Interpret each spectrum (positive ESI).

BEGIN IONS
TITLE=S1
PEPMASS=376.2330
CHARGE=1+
95.0855 36 C7H11+
97.0648 100 C6H9O+
99.0440 96 C5H7O2+
101.0597 49 C5H9O2+
109.0647 38 C7H9O+
111.0804 42 C7H11O+
113.0596 99 C6H9O2+
115.0753 37 C6H11O2+
123.0804 55
202.0777 81
END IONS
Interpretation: Ion C18H34NO7+, likely [M+NH4]+ of C18H30O7; structure open. It comes off at 486 s.

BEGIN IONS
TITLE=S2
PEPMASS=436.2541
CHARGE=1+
55.0543 27 C4H7+
95.0855 31 C7H11+
97.0648 100 C6H9O+
99.0440 95 C5H7O2+
101.0596 43 C5H9O2+
111.0805 35 C7H11O+
113.0597 52 C6H9O2+
115.0753 31 C6H11O2+
123.0804 51
202.0777 85
END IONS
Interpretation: Ion C20H38NO9+, likely [M+NH4]+ of C20H34O9; structure open. It comes off at 454 s.

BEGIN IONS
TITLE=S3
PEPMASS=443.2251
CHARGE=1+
97.0648 24 C6H9O+
123.0416 100 C5H8NaO2+
137.0572 36 C6H10NaO2+
181.0835 36 C8H14NaO3+
197.0784 43 C8H14NaO4+
202.0777 30
235.1303 22 C12H20NaO3+
237.1096 33 C11H18NaO4+
255.1203 48 C11H20NaO5+ (loss of C9H16O4)
443.2251 85 C20H36NaO9+ (precursor)
END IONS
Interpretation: Ion C20H36NaO9+, likely [M+Na]+ of C20H36O9; structure open. It comes off at 492 s.

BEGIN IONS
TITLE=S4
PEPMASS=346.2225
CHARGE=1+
59.0492 22 C3H7O+
69.0699 28 C5H9+
95.0855 27 C7H11+
97.0647 94 C6H9O+
99.0440 76 C5H7O2+
101.0597 44 C5H9O2+
111.0804 40 C7H11O+
113.0597 100 C6H9O2+
123.0804 51
202.0777 87
END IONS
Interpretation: Ion C17H32NO6+, likely [M+NH4]+ of C17H28O6; structure open. This scan alone may not settle the call. It comes off at 483 s.

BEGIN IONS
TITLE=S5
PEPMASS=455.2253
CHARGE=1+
97.0648 32 C6H9O+
99.0440 23 C5H7O2+
123.0416 68 C5H8NaO2+
123.0803 23
181.0835 23 C8H14NaO3+
193.0836 43 C9H14NaO3+
202.0777 53
209.0785 45 C9H14NaO4+
267.1204 24 C12H20NaO5+ (loss of C9H16O4)
455.2255 100 C21H36NaO9+ (precursor)
END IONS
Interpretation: Ion C21H36NaO9+, likely [M+Na]+ of C21H36O9; structure open. It comes off at 455 s.

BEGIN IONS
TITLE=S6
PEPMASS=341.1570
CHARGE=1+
97.0648 34 C6H9O+
113.0597 21 C6H9O2+
123.0416 38 C5H8NaO2+
123.0804 25
137.0960 15
183.0628 27 C7H12NaO4+ (loss of C8H14O3)
193.0835 23 C9H14NaO3+ (loss of C6H12O4)
202.0777 52
209.0784 46 C9H14NaO4+ (loss of C6H12O3)
341.1572 100 C15H26NaO7+ (precursor)
END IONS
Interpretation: Ion C15H26NaO7+, likely [M+Na]+ of C15H26O7; structure open. It comes off at 476 s.

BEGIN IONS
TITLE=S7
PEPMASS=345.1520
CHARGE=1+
97.0647 17 C6H9O+
99.0440 18 C5H7O2+
123.0416 100 C5H8NaO2+
123.0804 12
137.0573 49 C6H10NaO2+
179.0679 13 C8H12NaO3+ (loss of C6H14O5)
197.0784 68 C8H14NaO4+ (loss of C6H12O4)
202.0777 38
271.1152 31 C11H20NaO6+ (loss of C3H6O2)
345.1523 58 C14H26NaO8+ (precursor)
END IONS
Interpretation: Ion C14H26NaO8+, likely [M+Na]+ of C14H26O8; structure open. It comes off at 454 s.

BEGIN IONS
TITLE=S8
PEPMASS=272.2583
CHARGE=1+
100.0756 9 C5H10NO+ (loss of C11H24O)
111.0440 20
167.1066 16
191.1066 6
202.0777 16
209.1172 9
254.2115 9
254.2478 100 C16H32NO+ (loss of H2O)
255.1227 11
272.2584 43 C16H34NO2+ (precursor)
END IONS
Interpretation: Ion C16H34NO2+, likely [M+H]+ of C16H33NO2; structure open. It comes off at 494 s.

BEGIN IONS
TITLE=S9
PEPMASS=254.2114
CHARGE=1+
69.0699 26 C5H9+ (loss of C10H19NO2)
81.0699 19 C6H9+ (loss of C9H19NO2)
95.0855 35 C7H11+ (loss of C8H17NO2)
109.1011 30 C8H13+ (loss of C7H15NO2)
121.1012 19
135.1168 19 C10H15+ (loss of C5H13NO2)
198.0808 60
202.0777 27
208.2060 42 C14H26N+ (loss of CH2O2)
254.2115 100 C15H28NO2+ (precursor)
END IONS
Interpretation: Ion formula C15H28NO2+; adduct and structure open. It comes off at 489 s.

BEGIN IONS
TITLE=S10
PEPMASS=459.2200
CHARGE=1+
97.0647 18 C6H9O+
123.0416 100 C5H8NaO2+
137.0572 45 C6H10NaO2+
181.0834 30 C8H14NaO3+
197.0784 48 C8H14NaO4+
202.0777 23
237.1096 25 C11H18NaO4+
255.1202 35 C11H20NaO5+
269.1359 27 C12H22NaO5+ (loss of C8H14O5)
459.2196 42 C20H36NaO10+ (precursor)
END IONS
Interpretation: Ion C20H36NaO10+, likely [M+Na]+ of C20H36O10; structure open. It comes off at 498 s.

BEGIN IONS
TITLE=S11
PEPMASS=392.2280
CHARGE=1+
97.0648 100 C6H9O+
99.0440 60 C5H7O2+
101.0597 35 C5H9O2+
109.0648 22 C7H9O+
111.0804 20 C7H11O+
113.0596 52 C6H9O2+
115.0753 37 C6H11O2+
123.0804 41
149.0233 43 C8H5O3+
202.0777 54
END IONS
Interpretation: Ion C18H34NO8+, likely [M+NH4]+ of C18H30O8; structure open. It comes off at 455 s.

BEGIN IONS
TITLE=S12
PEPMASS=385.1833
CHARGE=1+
97.0648 23 C6H9O+
123.0416 100 C5H8NaO2+
123.0804 27
137.0573 43 C6H10NaO2+
181.0835 29 C8H14NaO3+
197.0785 42 C8H14NaO4+ (loss of C9H16O4)
202.0777 45
237.1098 29 C11H18NaO4+ (loss of C6H12O4)
255.1204 41 C11H20NaO5+ (loss of C6H10O3)
385.1835 74 C17H30NaO8+ (precursor)
END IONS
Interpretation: Best ion formula, uncertain: C17H30NaO8+. It comes off at 497 s.

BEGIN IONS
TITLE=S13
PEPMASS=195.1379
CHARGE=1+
89.0596 36
107.0854 27 C8H11+ (loss of C4H8O2)
111.0804 28 C7H11O+ (loss of C5H8O)
121.1011 60
135.1168 27 C10H15+ (loss of C2H4O2)
137.0960 100
149.1324 25 C11H17+ (loss of CH2O2)
153.0909 28 C9H13O2+ (loss of C3H6)
177.1273 36 C12H17O+ (loss of H2O)
195.1378 60 C12H19O2+ (precursor)
END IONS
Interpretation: Ion C12H19O2+, likely [M+H]+ of C12H18O2; structure open. It comes off at 480 s.

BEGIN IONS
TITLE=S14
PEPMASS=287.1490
69.0335 7 C4H5O+
83.0855 5 C6H11+
95.0855 5 C7H11+ (loss of C7H12O6)
97.0647 6 C6H9O+ (loss of C8H14O5)
101.0597 6 C5H9O2+ (loss of C9H14O4)
113.0596 100 C6H9O2+ (loss of C8H14O4)
123.0416 5
123.0804 5
202.0777 17
287.1466 11 C14H23O6+ (precursor)
END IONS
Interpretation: Best ion formula, uncertain: C14H23O6+. It comes off at 489 s.
Structure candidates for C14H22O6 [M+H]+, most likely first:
- 0.38 C=C(C)C(=O)OCCOCCOCCOC(=O)C(=C)C
- 0.03 C=C(C)COC(=O)COC(C)OCC(=O)OCC(=C)C
- 0.03 C=CCOC(=O)C(C)OC(C)OC(C)C(=O)OCC=C
- 0.56 something else

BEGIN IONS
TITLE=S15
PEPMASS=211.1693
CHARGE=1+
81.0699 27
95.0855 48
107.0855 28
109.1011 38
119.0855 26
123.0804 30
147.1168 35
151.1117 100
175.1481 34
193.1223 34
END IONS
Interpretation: Losses from the precursor: 2 H2O to 175.1481. Fragments with one fitting formula: 151.1117 C10H15O+, 109.1011 C8H13+, 107.0855 C8H11+, 95.0855 C7H11+, 81.0699 C6H9+. It comes off at 461 s.

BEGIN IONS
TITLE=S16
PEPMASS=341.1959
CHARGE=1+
97.0648 83 C6H9O+
113.0597 48 C6H9O2+
123.0416 75
123.0804 67
137.0961 50
183.0627 56
193.0835 60
202.0777 83
209.0784 100
341.1939 40 C18H29O6+ (precursor)
END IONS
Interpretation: Best ion formula, uncertain: C18H29O6+. The call may need more than this one scan. It comes off at 495 s.

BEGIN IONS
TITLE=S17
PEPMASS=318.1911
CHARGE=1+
69.0699 32 C5H9+
95.0855 34 C7H11+
97.0648 100 C6H9O+
99.0440 88 C5H7O2+
101.0597 51 C5H9O2+
111.0804 45 C7H11O+
113.0596 91 C6H9O2+
115.0753 34 C6H11O2+
123.0804 51
202.0777 40
END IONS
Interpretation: Ion C15H28NO6+, likely [M+NH4]+ of C15H24O6; structure open. It comes off at 481 s.

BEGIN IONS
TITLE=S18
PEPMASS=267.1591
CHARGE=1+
109.0647 49 C7H9O+ (loss of C8H14O3)
109.1011 25 C8H13+ (loss of C7H10O4)
113.0596 29 C6H9O2+ (loss of C9H14O2)
121.1011 34
123.0804 100
169.0859 61 C9H13O3+ (loss of C6H10O)
202.0777 66
209.0782 24
209.1172 43 C12H17O3+ (loss of C3H6O)
267.1584 34 C15H23O4+ (precursor)
END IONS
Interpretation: Ion C15H23O4+, likely [M+H]+ of C15H22O4; structure open. It comes off at 476 s.

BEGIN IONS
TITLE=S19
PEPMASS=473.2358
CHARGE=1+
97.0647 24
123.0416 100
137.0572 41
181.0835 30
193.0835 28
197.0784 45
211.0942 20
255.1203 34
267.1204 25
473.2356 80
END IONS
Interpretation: Formula candidates: C21H38NaO10+, score 0.34. Fragments with one fitting formula: 97.0647 C6H9O+. It comes off at 473 s.

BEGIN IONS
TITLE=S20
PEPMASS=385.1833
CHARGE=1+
97.0647 20 C6H9O+
123.0416 100 C5H8NaO2+
137.0573 37 C6H10NaO2+
181.0835 26 C8H14NaO3+
183.0628 19 C7H12NaO4+
197.0784 40 C8H14NaO4+ (loss of C9H16O4)
237.1098 29 C11H18NaO4+ (loss of C6H12O4)
255.1203 45 C11H20NaO5+ (loss of C6H10O3)
311.1465 19 C14H24NaO6+ (loss of C3H6O2)
385.1836 67 C17H30NaO8+ (precursor)
END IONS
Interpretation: Best ion formula, uncertain: C17H30NaO8+. It comes off at 464 s.

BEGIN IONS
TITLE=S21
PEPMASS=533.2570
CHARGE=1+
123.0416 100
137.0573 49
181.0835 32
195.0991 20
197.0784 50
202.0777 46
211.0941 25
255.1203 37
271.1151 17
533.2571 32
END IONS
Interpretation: Formula candidates: C23H42NaO12+, score 0.46. It comes off at 459 s.

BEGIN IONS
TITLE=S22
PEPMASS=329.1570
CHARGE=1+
98.9841 13
123.0416 38 C5H8NaO2+
137.0572 28 C6H10NaO2+ (loss of C8H16O5)
138.0650 10
181.0834 22 C8H14NaO3+ (loss of C6H12O4)
183.0627 29 C7H12NaO4+ (loss of C7H14O3)
197.0783 29 C8H14NaO4+ (loss of C6H12O3)
202.0777 10
255.1202 55 C11H20NaO5+ (loss of C3H6O2)
329.1571 100 C14H26NaO7+ (precursor)
END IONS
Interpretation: Ion C14H26NaO7+, likely [M+Na]+ of C14H26O7; structure open. It comes off at 480 s.

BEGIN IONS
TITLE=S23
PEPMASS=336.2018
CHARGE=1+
59.0491 27 C3H7O+
95.0855 29 C7H11+
97.0647 100 C6H9O+
99.0440 47 C5H7O2+
101.0596 73 C5H9O2+
109.0647 27 C7H9O+
113.0596 32 C6H9O2+
115.0752 62 C6H11O2+
123.0804 57
169.0859 29 C9H13O3+ (loss of C6H17NO4)
END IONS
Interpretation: Ion C15H30NO7+, likely [M+NH4]+ of C15H26O7; structure open. It comes off at 463 s.

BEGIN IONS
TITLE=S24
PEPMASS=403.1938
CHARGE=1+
123.0416 95 C5H8NaO2+
137.0573 45 C6H10NaO2+
181.0835 24 C8H14NaO3+
183.0628 36 C7H12NaO4+
197.0785 71 C8H14NaO4+
202.0777 50
211.0941 27 C9H16NaO4+ (loss of C8H16O5)
255.1204 87 C11H20NaO5+ (loss of C6H12O4)
329.1572 34 C14H26NaO7+ (loss of C3H6O2)
403.1941 100 C17H32NaO9+ (precursor)
END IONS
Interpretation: Best ion formula, uncertain: C17H32NaO9+. It comes off at 485 s.

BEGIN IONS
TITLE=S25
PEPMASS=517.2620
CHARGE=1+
123.0416 100 C5H8NaO2+
137.0572 41 C6H10NaO2+
181.0834 38 C8H14NaO3+
183.0628 19 C7H12NaO4+
195.0990 23 C9H16NaO3+
197.0784 45 C8H14NaO4+
237.1096 25 C11H18NaO4+
255.1202 53 C11H20NaO5+
269.1361 17 C12H22NaO5+
517.2617 79 C23H42NaO11+ (precursor)
END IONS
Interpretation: Best ion formula, uncertain: C23H42NaO11+. This ion alone may not settle the call. It comes off at 473 s.

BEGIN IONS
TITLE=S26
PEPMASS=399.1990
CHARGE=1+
97.0648 35 C6H9O+
123.0416 69 C5H8NaO2+
123.0804 25
137.0572 27 C6H10NaO2+
193.0835 33 C9H14NaO3+
197.0784 23 C8H14NaO4+
202.0777 52
209.0783 23 C9H14NaO4+ (loss of C9H18O4)
267.1202 29 C12H20NaO5+ (loss of C6H12O3)
399.1991 100 C18H32NaO8+ (precursor)
END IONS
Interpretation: Ion C18H32NaO8+, likely [M+Na]+ of C18H32O8; structure open. It comes off at 469 s.

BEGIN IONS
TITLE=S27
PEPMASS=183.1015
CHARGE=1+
95.0855 33 C7H11+ (loss of C3H4O3)
97.9687 19
113.9636 81
123.0804 100
131.9742 20
137.0960 24
141.9585 24
154.9902 24
159.9691 20
183.1015 21 C10H15O3+ (precursor)
END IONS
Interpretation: Ion C10H15O3+, likely [M+H]+ of C10H14O3; structure open. It comes off at 480 s.

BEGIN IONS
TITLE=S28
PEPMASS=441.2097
97.0648 34 C6H9O+
123.0416 100 C5H8NaO2+
123.0804 33
137.0573 27 C6H10NaO2+
181.0834 31 C8H14NaO3+
193.0835 26 C9H14NaO3+
197.0784 35 C8H14NaO4+
237.1097 26 C11H18NaO4+
255.1203 25 C11H20NaO5+ (loss of C9H14O4)
441.2096 64 C20H34NaO9+ (precursor)
END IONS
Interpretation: Ion C20H34NaO9+, likely [M+Na]+ of C20H34O9; structure open. It comes off at 465 s.

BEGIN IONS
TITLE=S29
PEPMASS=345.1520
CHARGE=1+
97.0648 16 C6H9O+
99.0440 20 C5H7O2+
113.0597 14 C6H9O2+
123.0416 100 C5H8NaO2+
123.0804 13
137.0572 42 C6H10NaO2+
197.0784 70 C8H14NaO4+ (loss of C6H12O4)
202.0777 41
271.1152 35 C11H20NaO6+ (loss of C3H6O2)
345.1521 55 C14H26NaO8+ (precursor)
END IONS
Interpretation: Ion C14H26NaO8+, likely [M+Na]+ of C14H26O8; structure open. It comes off at 496 s.

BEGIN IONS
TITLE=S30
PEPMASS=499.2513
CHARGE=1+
97.0648 29 C6H9O+
123.0416 100 C5H8NaO2+
123.0804 23
137.0573 25 C6H10NaO2+
181.0835 43 C8H14NaO3+
197.0784 30 C8H14NaO4+
202.0777 62
237.1097 33 C11H18NaO4+
255.1202 25 C11H20NaO5+
499.2517 75 C23H40NaO10+ (precursor)
END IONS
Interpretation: Ion C23H40NaO10+, likely [M+Na]+ of C23H40O10; structure open. It comes off at 469 s.

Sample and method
Instrument: Orbitrap Exploris 120
Run type: blank
Method: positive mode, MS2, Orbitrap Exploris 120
Dataset: DOM Interlab LCMS Study - Lab 19
Repository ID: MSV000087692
